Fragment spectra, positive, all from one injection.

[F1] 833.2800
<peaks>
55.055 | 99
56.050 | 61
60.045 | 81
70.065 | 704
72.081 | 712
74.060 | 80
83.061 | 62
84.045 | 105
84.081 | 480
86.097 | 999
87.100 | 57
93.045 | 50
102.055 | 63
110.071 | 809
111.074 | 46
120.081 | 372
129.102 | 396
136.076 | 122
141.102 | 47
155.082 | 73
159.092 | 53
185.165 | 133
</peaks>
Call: Small ions: 159.092 C10H11N2+, 155.082 C7H11N2O2+, 136.076 C8H10NO+, 129.102 C6H13N2O+, 120.081 C8H10N+, 110.071 C5H8N3+, 102.055 C4H8NO2+, 86.097 C5H12N+, 84.081 C5H10N+, 84.045 C4H6NO+, 83.061 C4H7N2+, 74.060 C3H8NO+, 72.081 C4H10N+, 70.065 C4H8N+, 60.045 C2H6NO+, 56.050 C3H6N+, 55.055 C4H7+. Commonly read as 120.081 (phenylalanine immonium), 110.071 (histidine immonium), 86.097 (leucine or isoleucine immonium), though other structures fit. Eluted at 4.5 min.

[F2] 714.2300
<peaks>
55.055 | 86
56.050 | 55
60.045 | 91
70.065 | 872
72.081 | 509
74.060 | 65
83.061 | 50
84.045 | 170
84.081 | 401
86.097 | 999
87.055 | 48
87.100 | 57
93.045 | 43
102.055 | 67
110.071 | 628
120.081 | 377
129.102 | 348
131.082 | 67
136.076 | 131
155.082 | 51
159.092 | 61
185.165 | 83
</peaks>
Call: Small ions: 159.092 C10H11N2+, 155.082 C7H11N2O2+, 136.076 C8H10NO+, 131.082 C5H11N2O2+, 129.102 C6H13N2O+, 120.081 C8H10N+, 110.071 C5H8N3+, 102.055 C4H8NO2+, 86.097 C5H12N+, 84.081 C5H10N+, 84.045 C4H6NO+, 83.061 C4H7N2+, 74.060 C3H8NO+, 72.081 C4H10N+, 70.065 C4H8N+, 60.045 C2H6NO+, 56.050 C3H6N+, 55.055 C4H7+. Commonly read as 120.081 (phenylalanine immonium), 110.071 (histidine immonium), 86.097 (leucine or isoleucine immonium), though other structures fit. Candidate ion formulas, none certain: C37H36N3O12+ 0.13. Eluted at 4.5 min.

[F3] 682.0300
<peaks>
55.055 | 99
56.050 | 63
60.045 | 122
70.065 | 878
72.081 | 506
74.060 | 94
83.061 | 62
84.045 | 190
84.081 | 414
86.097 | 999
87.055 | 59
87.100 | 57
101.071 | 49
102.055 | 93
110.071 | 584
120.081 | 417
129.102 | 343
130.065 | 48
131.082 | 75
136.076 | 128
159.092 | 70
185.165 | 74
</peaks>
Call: Small ions: 159.092 C10H11N2+, 136.076 C8H10NO+, 131.082 C5H11N2O2+, 129.102 C6H13N2O+, 120.081 C8H10N+, 110.071 C5H8N3+, 102.055 C4H8NO2+, 87.055 C3H7N2O+, 86.097 C5H12N+, 84.081 C5H10N+, 84.045 C4H6NO+, 83.061 C4H7N2+, 74.060 C3H8NO+, 72.081 C4H10N+, 70.065 C4H8N+, 60.045 C2H6NO+, 56.050 C3H6N+, 55.055 C4H7+. Commonly read as 120.081 (phenylalanine immonium), 110.071 (histidine immonium), 86.097 (leucine or isoleucine immonium), though other structures fit. Eluted at 4.5 min.

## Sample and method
Organism: Mus musculus
Acquired on: Q Exactive
Run details: material: esophagus; extract: methanol-water (1:1); method: reverse phase C18, positive ESI, Q Exactive
Project: ABX 3D Mouse Plates 1-16
Accession: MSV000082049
